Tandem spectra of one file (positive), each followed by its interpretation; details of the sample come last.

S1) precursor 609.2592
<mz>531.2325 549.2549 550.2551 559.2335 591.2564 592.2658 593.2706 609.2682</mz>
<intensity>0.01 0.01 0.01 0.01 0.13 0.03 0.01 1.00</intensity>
<assignment>"" "" "" "" "C32H40NaO9+ (loss of H2O)" "" "" "precursor"</assignment>
What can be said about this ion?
Tentative composition C32H42NaO10+. This scan alone may not settle the call. (p = 0.68). Observed at 1238 s.

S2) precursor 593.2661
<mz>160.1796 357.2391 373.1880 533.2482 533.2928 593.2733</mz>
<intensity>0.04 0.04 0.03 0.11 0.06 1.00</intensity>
<assignment>"" "" "C18H29O8+" "C30H38NaO7+ (loss of C2H4O2)" "" "precursor"</assignment>
Which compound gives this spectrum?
Tentative composition C32H42NaO9+. This scan alone may not settle the call. (p = 0.77). Observed at 1295 s.

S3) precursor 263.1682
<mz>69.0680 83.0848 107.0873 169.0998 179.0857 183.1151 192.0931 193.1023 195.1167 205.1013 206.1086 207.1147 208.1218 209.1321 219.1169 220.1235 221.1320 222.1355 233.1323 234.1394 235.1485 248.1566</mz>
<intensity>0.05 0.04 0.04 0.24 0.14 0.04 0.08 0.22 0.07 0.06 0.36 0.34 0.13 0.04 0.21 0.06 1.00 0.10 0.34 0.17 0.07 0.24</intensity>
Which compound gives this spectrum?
Reads as calcium adduct ion (CaC15H27O+). (p = 0.64). Observed at 746 s.

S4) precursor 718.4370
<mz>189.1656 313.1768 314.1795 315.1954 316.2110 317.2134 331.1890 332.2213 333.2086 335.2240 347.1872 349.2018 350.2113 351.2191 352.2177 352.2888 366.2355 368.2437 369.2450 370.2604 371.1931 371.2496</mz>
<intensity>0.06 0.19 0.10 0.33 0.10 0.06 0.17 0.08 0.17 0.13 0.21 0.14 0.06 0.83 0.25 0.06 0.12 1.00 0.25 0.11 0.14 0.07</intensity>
<assignment>"C14H21+" "C20H25O3+" "C12H28NO8+" "C20H27O3+" "C16H30NO5+" "" "C20H27O4+" "C20H30NO3+" "" "" "C20H27O5+" "C20H29O5+" "C23H28NO2+" "" "" "" "" "C20H34NO5+" "" "C20H36NO5+" "C15H31O10+" ""</assignment>
Annotation?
Tentative composition C36H64NO13+. (p = 0.54). Observed at 665 s.

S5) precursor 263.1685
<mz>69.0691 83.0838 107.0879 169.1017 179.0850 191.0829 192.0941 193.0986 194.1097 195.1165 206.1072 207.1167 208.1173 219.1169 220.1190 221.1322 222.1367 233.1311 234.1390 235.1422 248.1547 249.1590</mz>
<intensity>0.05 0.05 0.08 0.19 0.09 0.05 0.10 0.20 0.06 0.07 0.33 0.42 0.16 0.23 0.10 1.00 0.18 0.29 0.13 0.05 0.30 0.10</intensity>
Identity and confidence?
Reads as calcium adduct ion (CaC15H27O+). (p = 0.64). Observed at 745 s.

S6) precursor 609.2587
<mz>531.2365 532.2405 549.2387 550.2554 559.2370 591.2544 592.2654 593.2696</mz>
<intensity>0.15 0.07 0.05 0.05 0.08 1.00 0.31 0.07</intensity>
<assignment>"" "" "" "" "" "C32H40NaO9+ (loss of H2O)" "" ""</assignment>
What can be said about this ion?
Tentative composition C32H42NaO10+. This scan alone may not settle the call. (p = 0.68). Observed at 1239 s.

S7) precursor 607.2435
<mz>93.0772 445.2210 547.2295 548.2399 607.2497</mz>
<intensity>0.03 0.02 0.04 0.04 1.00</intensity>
<assignment>"" "" "C30H36NaO8+ (loss of C2H4O2)" "" "precursor"</assignment>
What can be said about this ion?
Tentative composition C32H40NaO10+. This scan alone may not settle the call. (p = 0.59). Observed at 1148 s.

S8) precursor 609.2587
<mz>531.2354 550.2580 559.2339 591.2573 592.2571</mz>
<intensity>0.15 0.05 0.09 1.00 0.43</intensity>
<assignment>"" "" "" "C32H40NaO9+ (loss of H2O)" ""</assignment>
Annotation?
Tentative composition C32H42NaO10+. This scan alone may not settle the call. (p = 0.56). Observed at 1242 s.

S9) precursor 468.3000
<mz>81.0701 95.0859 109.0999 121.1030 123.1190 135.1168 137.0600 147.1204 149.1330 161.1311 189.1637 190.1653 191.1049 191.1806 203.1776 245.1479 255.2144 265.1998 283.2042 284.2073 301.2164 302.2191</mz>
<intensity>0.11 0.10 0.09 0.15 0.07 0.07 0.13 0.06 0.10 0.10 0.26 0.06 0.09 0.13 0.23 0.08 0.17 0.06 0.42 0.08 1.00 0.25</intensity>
<assignment>"C6H9+" "C7H11+" "C8H13+" "" "" "C10H15+" "" "" "C11H17+" "C12H17+" "C14H21+" "" "C12H15O2+" "C14H23+" "C15H23+" "" "" "C13H29O5+" "" "" "C20H29O2+ (loss of C5H13NO5)" ""</assignment>
Best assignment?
Tentative composition C25H42NO7+. (p = 0.53). Observed at 1211 s.

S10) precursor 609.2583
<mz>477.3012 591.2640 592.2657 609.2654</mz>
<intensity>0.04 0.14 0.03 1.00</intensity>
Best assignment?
Tentative composition C32H42NaO10+. This scan alone may not settle the call. Observed at 1236 s.

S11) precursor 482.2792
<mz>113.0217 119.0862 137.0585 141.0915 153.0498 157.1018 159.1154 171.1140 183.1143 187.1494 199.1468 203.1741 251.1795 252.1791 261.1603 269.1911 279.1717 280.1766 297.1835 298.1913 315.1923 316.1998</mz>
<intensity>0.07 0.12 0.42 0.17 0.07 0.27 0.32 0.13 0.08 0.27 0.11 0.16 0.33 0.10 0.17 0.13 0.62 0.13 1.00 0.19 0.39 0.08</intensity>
<assignment>"C5H5O3+" "C9H11+" "" "C8H13O2+" "" "C12H13+" "C12H15+" "" "" "C14H19+" "C15H19+" "" "C19H23+" "C11H26NO5+" "" "C19H25O+" "" "" "" "" "C20H27O3+ (loss of C5H13NO5)" ""</assignment>
What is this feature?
Tentative composition C25H40NO8+. (p = 0.76). Observed at 1205 s.

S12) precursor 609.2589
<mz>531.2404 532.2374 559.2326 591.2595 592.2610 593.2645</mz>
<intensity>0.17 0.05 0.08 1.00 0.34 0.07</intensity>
<assignment>"" "" "" "C32H40NaO9+ (loss of H2O)" "" ""</assignment>
What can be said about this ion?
Tentative composition C32H42NaO10+. This scan alone may not settle the call. (p = 0.67). Observed at 1240 s.

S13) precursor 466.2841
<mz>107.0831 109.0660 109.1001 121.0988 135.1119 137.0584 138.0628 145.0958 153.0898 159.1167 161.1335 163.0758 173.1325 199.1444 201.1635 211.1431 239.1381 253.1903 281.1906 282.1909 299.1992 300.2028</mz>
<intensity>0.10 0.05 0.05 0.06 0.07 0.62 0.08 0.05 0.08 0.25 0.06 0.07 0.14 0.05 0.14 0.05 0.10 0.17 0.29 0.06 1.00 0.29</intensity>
<assignment>"" "C7H9O+" "C8H13+" "" "" "" "" "" "C9H13O2+" "C12H15+" "C12H17+" "C10H11O2+" "C13H17+" "" "C15H21+" "" "" "" "" "" "C20H27O2+ (loss of C5H13NO5)" ""</assignment>
Annotation?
Tentative composition C25H40NO7+. (p = 0.69). Observed at 1244 s.

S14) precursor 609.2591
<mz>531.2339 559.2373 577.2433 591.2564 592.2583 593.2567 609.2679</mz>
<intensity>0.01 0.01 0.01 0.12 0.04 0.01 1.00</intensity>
<assignment>"" "" "C31H38NaO9+ (loss of CH4O)" "C32H40NaO9+ (loss of H2O)" "" "" "precursor"</assignment>
What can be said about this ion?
Tentative composition C32H42NaO10+. This scan alone may not settle the call. (p = 0.59). Observed at 1241 s.

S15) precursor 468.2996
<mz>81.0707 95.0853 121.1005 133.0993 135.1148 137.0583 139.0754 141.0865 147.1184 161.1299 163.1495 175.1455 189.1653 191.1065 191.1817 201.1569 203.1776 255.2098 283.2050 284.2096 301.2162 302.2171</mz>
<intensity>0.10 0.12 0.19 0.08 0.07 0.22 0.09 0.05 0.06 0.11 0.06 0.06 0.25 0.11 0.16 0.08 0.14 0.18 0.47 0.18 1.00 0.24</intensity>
<assignment>"C6H9+" "C7H11+" "C9H13+" "C10H13+" "C10H15+" "" "C8H11O2+" "" "C11H15+" "" "C12H19+" "" "C14H21+" "C12H15O2+" "" "" "C15H23+" "C19H27+" "" "" "C20H29O2+ (loss of C5H13NO5)" ""</assignment>
What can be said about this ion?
Tentative composition C25H42NO7+. (p = 0.53). Observed at 1210 s.

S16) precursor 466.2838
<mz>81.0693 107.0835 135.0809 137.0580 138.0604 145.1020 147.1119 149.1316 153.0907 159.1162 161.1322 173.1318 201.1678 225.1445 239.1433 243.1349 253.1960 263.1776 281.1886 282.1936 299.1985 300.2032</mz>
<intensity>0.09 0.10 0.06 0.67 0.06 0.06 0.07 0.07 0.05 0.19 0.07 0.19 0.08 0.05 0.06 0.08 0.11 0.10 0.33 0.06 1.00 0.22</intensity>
<assignment>"C6H9+" "C8H11+" "C9H11O+" "" "" "C11H13+" "" "C11H17+" "C9H13O2+" "C12H15+" "C12H17+" "C13H17+" "" "" "C17H19O+" "C16H19O2+" "C19H25+" "" "" "" "C20H27O2+ (loss of C5H13NO5)" ""</assignment>
Which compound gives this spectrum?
Tentative composition C25H40NO7+. (p = 0.69). Observed at 1244 s.

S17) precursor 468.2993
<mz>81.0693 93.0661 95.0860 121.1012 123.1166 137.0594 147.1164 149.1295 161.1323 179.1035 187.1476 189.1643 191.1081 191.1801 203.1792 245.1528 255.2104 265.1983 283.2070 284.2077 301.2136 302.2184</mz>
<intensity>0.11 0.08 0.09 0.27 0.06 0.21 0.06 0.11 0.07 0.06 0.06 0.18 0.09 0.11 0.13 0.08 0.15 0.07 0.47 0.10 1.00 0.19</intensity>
<assignment>"C6H9+" "" "C7H11+" "C9H13+" "C9H15+" "" "C11H15+" "" "C12H17+" "" "C14H19+" "C14H21+" "C12H15O2+" "C14H23+" "C15H23+" "C16H21O2+" "C19H27+" "C13H29O5+" "" "" "C20H29O2+ (loss of C5H13NO5)" ""</assignment>
Which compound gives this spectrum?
Tentative composition C25H42NO7+. (p = 0.53). Observed at 1209 s.

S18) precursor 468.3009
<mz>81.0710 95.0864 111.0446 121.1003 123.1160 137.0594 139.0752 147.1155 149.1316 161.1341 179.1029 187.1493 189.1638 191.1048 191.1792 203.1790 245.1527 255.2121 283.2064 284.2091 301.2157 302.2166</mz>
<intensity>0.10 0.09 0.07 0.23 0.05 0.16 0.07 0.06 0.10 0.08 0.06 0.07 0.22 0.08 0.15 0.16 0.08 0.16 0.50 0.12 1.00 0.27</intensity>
<assignment>"C6H9+" "C7H11+" "C6H7O2+" "C9H13+" "C9H15+" "" "C8H11O2+" "C11H15+" "C11H17+" "C12H17+" "" "C14H19+" "C14H21+" "C12H15O2+" "C14H23+" "C15H23+" "C16H21O2+" "C19H27+" "" "" "C20H29O2+ (loss of C5H13NO5)" ""</assignment>
What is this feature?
Tentative composition C25H42NO7+. (p = 0.53). Observed at 1210 s.

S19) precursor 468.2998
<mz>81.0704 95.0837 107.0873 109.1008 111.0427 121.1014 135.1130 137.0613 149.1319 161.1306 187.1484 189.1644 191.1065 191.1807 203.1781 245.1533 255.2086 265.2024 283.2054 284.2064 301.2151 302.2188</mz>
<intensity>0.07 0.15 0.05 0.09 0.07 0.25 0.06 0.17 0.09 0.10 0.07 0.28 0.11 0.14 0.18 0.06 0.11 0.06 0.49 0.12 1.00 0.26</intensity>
<assignment>"C6H9+" "C7H11+" "C8H11+" "C8H13+" "C6H7O2+" "C9H13+" "" "" "C11H17+" "C12H17+" "C14H19+" "C14H21+" "C12H15O2+" "C14H23+" "C15H23+" "C16H21O2+" "C19H27+" "C13H29O5+" "" "" "C20H29O2+ (loss of C5H13NO5)" ""</assignment>
What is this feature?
Tentative composition C25H42NO7+. (p = 0.53). Observed at 1211 s.

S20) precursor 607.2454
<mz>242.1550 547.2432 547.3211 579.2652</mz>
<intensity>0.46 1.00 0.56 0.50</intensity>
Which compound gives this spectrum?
Tentative composition C32H40NaO10+. This scan alone may not settle the call. Observed at 1147 s.

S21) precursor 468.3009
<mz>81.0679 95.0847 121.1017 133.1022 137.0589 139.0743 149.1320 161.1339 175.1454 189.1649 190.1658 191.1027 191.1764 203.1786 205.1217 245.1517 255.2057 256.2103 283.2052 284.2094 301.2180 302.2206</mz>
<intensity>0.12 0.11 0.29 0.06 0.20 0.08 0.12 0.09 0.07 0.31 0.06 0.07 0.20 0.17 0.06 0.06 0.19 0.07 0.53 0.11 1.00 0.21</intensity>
<assignment>"C6H9+" "C7H11+" "C9H13+" "C10H13+" "" "C8H11O2+" "C11H17+" "C12H17+" "" "C14H21+" "" "" "" "C15H23+" "C13H17O2+" "C16H21O2+" "" "" "" "" "C20H29O2+ (loss of C5H13NO5)" ""</assignment>
Identity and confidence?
Tentative composition C25H42NO7+. (p = 0.53). Observed at 1212 s.

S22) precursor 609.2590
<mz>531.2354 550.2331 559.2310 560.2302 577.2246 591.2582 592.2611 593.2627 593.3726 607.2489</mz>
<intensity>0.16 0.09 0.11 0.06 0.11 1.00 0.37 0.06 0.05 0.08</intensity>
<assignment>"" "" "" "" "" "C32H40NaO9+ (loss of H2O)" "" "" "" ""</assignment>
What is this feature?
Tentative composition C32H42NaO10+. This scan alone may not settle the call. (p = 0.71). Observed at 1238 s.

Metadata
Sample origin: Eremophila clarkei
Instrument: micrOTOF-Q II
Phylogenetic clade: h12
Setting: eremean
Material: leaf extract
Project: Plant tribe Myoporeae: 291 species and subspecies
Tags: Eremophila, Scrophulariaceae, Myoporeae, diterpenoid, serrulatane, viscidane
Accession: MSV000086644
